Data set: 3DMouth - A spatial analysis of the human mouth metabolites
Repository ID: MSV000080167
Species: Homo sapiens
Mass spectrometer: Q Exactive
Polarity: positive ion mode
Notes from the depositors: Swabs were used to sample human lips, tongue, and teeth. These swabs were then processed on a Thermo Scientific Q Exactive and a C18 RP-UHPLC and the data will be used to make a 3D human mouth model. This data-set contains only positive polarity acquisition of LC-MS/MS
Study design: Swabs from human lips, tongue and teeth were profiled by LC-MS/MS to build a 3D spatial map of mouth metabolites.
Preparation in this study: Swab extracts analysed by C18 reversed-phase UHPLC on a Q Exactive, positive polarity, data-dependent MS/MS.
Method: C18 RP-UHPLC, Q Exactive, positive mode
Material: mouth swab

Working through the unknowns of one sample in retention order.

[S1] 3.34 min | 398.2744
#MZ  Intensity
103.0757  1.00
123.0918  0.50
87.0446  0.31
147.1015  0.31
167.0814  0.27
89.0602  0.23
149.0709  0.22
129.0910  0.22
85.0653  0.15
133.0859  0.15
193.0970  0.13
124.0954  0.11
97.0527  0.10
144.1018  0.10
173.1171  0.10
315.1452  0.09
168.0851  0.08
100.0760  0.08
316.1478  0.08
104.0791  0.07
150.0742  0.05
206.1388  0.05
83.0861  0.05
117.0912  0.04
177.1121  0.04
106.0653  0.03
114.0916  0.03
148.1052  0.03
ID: Tentative composition C18H40NO8+.
Peaks: 83.0861 C6H11+ | 85.0653 C5H9O+ | 87.0446 C4H7O2+ | 89.0602 C4H9O2+ | 103.0757 C5H11O2+ | 117.0912 C6H13O2+ | 129.0910 C7H13O2+ | 133.0859 C6H13O3+ | 147.1015 C7H15O3+ | 173.1171 C9H17O3+ | 206.1388 C9H20NO4+
Possible structures for C18H36O8 [M+NH4]+ (probability): 27% C=CCOCCOCCOCCOCCOCCOCCOCCOC | 73% not listed

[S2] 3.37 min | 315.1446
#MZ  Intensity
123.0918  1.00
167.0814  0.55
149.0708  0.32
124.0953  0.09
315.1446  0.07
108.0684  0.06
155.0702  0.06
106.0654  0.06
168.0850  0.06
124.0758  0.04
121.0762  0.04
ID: Tentative composition C15H23O7+. Another ion of the same compound would help confirm this. Some main peaks are unassigned, so the spectrum may be mixed.

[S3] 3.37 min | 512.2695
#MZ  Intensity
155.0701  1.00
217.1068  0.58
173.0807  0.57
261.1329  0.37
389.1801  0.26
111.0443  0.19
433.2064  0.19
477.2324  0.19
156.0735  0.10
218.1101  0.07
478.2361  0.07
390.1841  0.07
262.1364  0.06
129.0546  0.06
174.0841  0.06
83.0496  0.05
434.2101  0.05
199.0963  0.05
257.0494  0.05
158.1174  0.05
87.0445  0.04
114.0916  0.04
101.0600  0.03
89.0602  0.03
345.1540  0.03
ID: Tentative composition C22H42NO12+.
Peaks: 83.0496 C5H7O+ | 111.0443 C6H7O2+ | 129.0546 C6H9O3+ | 158.1174 C8H16NO2+ | 199.0963 C10H15O4+ | 217.1068 C10H17O5+ | 257.0494 C7H13O10+ | 261.1329 C12H21O6+ | 433.2064 C20H33O10+ loss of C2H9NO2 | 477.2324 C22H37O11+ loss of H2O + NH3
Possible structures for C22H38O12 [M+NH4]+ (probability): 15% O=C(CCCCC(=O)OCCOC(=O)CCCCC(=O)OCCOCCO)OCCOCCO (in silico) | 85% not listed

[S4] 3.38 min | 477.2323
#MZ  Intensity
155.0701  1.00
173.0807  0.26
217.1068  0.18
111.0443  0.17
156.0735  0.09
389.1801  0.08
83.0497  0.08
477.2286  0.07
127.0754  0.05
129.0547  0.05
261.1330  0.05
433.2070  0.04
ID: C22H37O11+; most likely C22H36O11 as [M+H]+. No structure assigned.
Peaks: 83.0497 C5H7O+ | 111.0443 C6H7O2+ | 127.0754 C7H11O2+ | 129.0547 C6H9O3+ | 217.1068 C10H17O5+ | 261.1330 C12H21O6+ | 389.1801 C18H29O9+ loss of C4H8O2
Possible structures for C22H36O11 [M+H]+ (probability): 20% O=C1CCCCC(=O)OCCOCCOC(=O)CCCCC(=O)OCCOCCOCCO1 (in silico) | 80% not listed

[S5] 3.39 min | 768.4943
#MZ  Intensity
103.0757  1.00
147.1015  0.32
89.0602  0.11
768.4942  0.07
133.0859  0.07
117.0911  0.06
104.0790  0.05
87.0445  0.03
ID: [M+NH4]+ of C34H70O17; best candidate, uncertain: COCCOCCOCCOCCOCCOCCOCCOCCOCCOCCOCCOCCOCCOCCOCCOCCOC. Likely class: Organooxygen compounds.
Peaks: 89.0602 C4H9O2+ | 103.0757 C5H11O2+ | 117.0911 C6H13O2+ | 133.0859 C6H13O3+ | 147.1015 C7H15O3+ | 768.4942 precursor
Possible structures for C34H70O17 [M+NH4]+ (probability): 64% COCCOCCOCCOCCOCCOCCOCCOCCOCCOCCOCCOCCOCCOCCOCCOCCOC | 36% not listed

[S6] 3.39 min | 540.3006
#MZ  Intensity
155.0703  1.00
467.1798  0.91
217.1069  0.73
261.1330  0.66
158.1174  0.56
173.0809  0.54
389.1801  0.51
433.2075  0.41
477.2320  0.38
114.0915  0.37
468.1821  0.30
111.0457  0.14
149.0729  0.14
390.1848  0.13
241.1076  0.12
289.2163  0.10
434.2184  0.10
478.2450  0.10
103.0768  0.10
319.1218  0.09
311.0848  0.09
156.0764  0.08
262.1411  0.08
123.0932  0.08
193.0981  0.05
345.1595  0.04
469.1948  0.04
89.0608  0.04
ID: Tentative composition C24H46NO12+.
Peaks: 103.0768 C5H11O2+ | 111.0457 C6H7O2+ | 158.1174 C8H16NO2+ | 217.1069 C10H17O5+ | 241.1076 C12H17O5+ | 261.1330 C12H21O6+ | 289.2163 C19H29O2+ | 319.1218 C10H23O11+ | 477.2320 C22H37O11+ loss of C2H9NO

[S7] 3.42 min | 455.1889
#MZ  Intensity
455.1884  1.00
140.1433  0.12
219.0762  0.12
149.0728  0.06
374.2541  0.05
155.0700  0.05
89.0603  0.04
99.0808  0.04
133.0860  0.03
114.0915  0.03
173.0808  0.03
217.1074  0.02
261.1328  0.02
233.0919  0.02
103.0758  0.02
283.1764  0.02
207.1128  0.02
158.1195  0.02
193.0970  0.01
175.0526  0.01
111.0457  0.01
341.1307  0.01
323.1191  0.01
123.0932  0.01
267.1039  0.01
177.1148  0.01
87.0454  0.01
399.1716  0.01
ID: Ion formula C20H32NaO10+; adduct and structure open. Another ion of the same compound would help confirm this.
Peaks: 87.0454 C4H7O2+ | 89.0603 C4H9O2+ | 99.0808 C6H11O+ | 103.0758 C5H11O2+ | 111.0457 C6H7O2+ | 133.0860 C6H13O3+ | 267.1039 C17H15O3+ | 283.1764 C12H27O7+ | 455.1884 precursor

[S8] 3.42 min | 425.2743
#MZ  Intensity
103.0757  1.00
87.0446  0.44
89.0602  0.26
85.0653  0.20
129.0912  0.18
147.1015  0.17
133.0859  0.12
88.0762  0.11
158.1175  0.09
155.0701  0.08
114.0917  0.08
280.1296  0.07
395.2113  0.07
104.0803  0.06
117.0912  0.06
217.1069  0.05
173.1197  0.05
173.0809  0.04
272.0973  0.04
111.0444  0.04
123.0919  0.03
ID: C20H41O9+; most likely C20H40O9 as [M+H]+. No structure assigned.
Peaks: 85.0653 C5H9O+ | 87.0446 C4H7O2+ | 89.0602 C4H9O2+ | 103.0757 C5H11O2+ | 111.0444 C6H7O2+ | 117.0912 C6H13O2+ | 129.0912 C7H13O2+ | 133.0859 C6H13O3+ | 147.1015 C7H15O3+ | 173.1197 C9H17O3+ | 217.1069 C10H17O5+

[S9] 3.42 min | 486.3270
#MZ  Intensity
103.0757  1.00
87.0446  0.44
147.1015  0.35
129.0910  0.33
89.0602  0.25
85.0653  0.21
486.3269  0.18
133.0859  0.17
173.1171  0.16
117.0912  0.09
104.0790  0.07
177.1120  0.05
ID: [M+NH4]+ of C22H44O10; best candidate, uncertain: C=CCOCCOCCOCCOCCOCCOCCOCCOCCOCCOC. Likely class: Organooxygen compounds.
Peaks: 85.0653 C5H9O+ | 87.0446 C4H7O2+ | 89.0602 C4H9O2+ | 103.0757 C5H11O2+ | 117.0912 C6H13O2+ | 129.0910 C7H13O2+ | 133.0859 C6H13O3+ | 147.1015 C7H15O3+ | 173.1171 C9H17O3+ | 177.1120 C8H17O4+ | 486.3269 precursor
Possible structures for C22H44O10 [M+NH4]+ (probability): 61% C=CCOCCOCCOCCOCCOCCOCCOCCOCCOCCOC | 39% not listed

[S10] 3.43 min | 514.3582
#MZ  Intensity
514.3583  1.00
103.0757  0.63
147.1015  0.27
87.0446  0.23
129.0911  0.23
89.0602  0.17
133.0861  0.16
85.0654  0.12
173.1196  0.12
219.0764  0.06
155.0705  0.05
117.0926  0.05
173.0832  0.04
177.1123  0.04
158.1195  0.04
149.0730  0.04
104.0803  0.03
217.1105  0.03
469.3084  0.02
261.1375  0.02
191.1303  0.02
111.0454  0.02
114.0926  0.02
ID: Low-mass fragments fit 89.0602 C4H9O2+, 87.0446 C4H7O2+. Often a marker: 89.0602 (polyethylene glycol unit); isomers are possible.

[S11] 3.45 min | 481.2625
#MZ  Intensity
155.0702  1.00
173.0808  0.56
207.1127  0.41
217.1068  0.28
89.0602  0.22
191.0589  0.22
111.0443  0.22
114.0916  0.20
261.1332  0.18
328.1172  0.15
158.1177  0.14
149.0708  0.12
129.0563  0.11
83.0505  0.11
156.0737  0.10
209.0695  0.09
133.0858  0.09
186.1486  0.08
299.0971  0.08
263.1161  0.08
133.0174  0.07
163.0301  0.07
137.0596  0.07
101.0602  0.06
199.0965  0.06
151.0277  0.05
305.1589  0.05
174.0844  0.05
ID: C22H41O11+; most likely C22H40O11 as [M+H]+. No structure assigned.
Peaks: 83.0505 C5H7O+ | 89.0602 C4H9O2+ | 101.0602 C5H9O2+ | 111.0443 C6H7O2+ | 129.0563 C6H9O3+ | 133.0858 C6H13O3+ | 137.0596 C8H9O2+ | 199.0965 C10H15O4+ | 217.1068 C10H17O5+ | 261.1332 C12H21O6+ | 263.1161 C11H19O7+ | 299.0971 C10H19O10+ | 305.1589 C14H25O7+

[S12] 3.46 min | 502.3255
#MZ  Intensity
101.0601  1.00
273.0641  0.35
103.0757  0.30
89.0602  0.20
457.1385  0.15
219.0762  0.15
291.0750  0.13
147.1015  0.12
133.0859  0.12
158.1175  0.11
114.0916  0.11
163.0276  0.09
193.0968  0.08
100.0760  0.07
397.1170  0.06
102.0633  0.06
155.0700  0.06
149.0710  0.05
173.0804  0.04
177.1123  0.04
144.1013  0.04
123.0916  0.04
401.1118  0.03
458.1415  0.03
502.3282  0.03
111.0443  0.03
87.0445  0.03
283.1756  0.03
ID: Tentative composition C22H48NO11+.
Peaks: 89.0602 C4H9O2+ | 101.0601 C5H9O2+ | 103.0757 C5H11O2+ | 133.0859 C6H13O3+ | 147.1015 C7H15O3+ | 158.1175 C8H16NO2+ | 177.1123 C8H17O4+ | 502.3282 precursor

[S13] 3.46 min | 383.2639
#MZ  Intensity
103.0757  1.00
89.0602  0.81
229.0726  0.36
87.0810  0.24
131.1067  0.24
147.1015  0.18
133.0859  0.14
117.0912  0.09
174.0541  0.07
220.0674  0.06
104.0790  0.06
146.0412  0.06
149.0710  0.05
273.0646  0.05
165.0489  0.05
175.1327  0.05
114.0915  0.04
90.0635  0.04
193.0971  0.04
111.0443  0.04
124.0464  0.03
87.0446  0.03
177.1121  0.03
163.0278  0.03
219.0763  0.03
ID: [M+H]+ of C18H38O8; best candidate, uncertain: CCCOCCOCCOCCOCCOCCOCCOCCOC. Likely class: Organooxygen compounds.
Peaks: 87.0810 C5H11O+ | 89.0602 C4H9O2+ | 103.0757 C5H11O2+ | 117.0912 C6H13O2+ | 131.1067 C7H15O2+ | 133.0859 C6H13O3+ | 147.1015 C7H15O3+ | 175.1327 C9H19O3+
Possible structures for C18H38O8 [M+H]+ (probability): 51% CCCOCCOCCOCCOCCOCCOCCOCCOC | 13% COCCOCCOCCOCCOCCOCCOCCOC(C)C | 36% not listed

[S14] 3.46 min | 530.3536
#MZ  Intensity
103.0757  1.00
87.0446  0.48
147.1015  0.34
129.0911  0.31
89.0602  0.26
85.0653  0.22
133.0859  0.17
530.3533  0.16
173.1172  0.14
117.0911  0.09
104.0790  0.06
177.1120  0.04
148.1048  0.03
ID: [M+NH4]+ of C24H48O11; best candidate, uncertain: C=CCOCCOCCOCCOCCOCCOCCOCCOCCOCCOCCOC. Likely class: Organooxygen compounds.
Peaks: 85.0653 C5H9O+ | 87.0446 C4H7O2+ | 89.0602 C4H9O2+ | 103.0757 C5H11O2+ | 117.0911 C6H13O2+ | 129.0911 C7H13O2+ | 133.0859 C6H13O3+ | 147.1015 C7H15O3+ | 173.1172 C9H17O3+ | 530.3533 precursor
Possible structures for C24H48O11 [M+NH4]+ (probability): 53% C=CCOCCOCCOCCOCCOCCOCCOCCOCCOCCOCCOC | 3% C=COCCCOCCOCCOCCOCCOCCOCCOCCOCCOCCOC | 44% not listed

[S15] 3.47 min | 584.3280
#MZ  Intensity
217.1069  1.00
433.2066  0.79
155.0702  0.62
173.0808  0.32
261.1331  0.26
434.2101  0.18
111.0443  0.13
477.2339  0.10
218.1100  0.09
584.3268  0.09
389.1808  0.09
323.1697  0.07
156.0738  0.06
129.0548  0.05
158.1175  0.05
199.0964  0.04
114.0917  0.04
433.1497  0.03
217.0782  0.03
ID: C26H50NO13+; most likely C26H46O13 as [M+NH4]+. No structure assigned.
Peaks: 111.0443 C6H7O2+ | 129.0548 C6H9O3+ | 158.1175 C8H16NO2+ | 217.1069 C10H17O5+ | 261.1331 C12H21O6+ | 323.1697 C14H27O8+ | 584.3268 precursor
Possible structures for C26H46O13 [M+NH4]+ (probability): 12% CCOCCOCCOC(=O)CCCCC(=O)OCCOCCOC(=O)CCCCC(=O)OCCOCCO (in silico) | 88% not listed

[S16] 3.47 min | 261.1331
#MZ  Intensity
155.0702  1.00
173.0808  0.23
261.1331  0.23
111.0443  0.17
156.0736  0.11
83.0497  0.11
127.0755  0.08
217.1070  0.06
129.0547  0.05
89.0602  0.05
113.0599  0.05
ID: Probably not a sample metabolite as such: magnesium adduct ion, MgC12H19N3O2+.

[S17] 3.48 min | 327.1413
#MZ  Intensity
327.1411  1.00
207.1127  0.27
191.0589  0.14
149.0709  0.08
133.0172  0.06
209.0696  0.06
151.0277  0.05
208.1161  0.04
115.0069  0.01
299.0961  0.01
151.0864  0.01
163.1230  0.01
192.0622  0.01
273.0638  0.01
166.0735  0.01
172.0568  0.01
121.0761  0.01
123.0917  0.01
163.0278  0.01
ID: Probably not a sample metabolite as such: calcium adduct ion, CaC14H27N2O2S+.

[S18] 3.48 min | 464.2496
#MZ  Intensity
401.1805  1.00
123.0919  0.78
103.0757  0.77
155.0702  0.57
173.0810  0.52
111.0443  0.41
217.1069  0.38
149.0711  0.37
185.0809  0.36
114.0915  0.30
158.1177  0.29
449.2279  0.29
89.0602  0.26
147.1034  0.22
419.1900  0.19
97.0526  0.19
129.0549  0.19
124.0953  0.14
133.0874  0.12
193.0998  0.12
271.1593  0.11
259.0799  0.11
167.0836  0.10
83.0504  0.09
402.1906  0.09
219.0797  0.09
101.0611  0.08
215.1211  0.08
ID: Neutral losses: C2H7N to 419.1900. Low-mass fragments fit 89.0602 C4H9O2+. Often a marker: 89.0602 (polyethylene glycol unit); isomers are possible.

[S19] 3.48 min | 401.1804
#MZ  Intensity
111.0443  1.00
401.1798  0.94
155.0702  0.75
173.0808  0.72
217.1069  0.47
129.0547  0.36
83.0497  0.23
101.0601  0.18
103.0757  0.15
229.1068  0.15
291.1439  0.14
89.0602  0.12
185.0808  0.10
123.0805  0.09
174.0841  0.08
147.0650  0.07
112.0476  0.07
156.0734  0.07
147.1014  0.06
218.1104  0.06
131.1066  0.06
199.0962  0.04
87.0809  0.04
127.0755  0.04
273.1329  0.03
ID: Probably not a sample metabolite as such: magnesium adduct ion, MgC13H33N2O8S+.
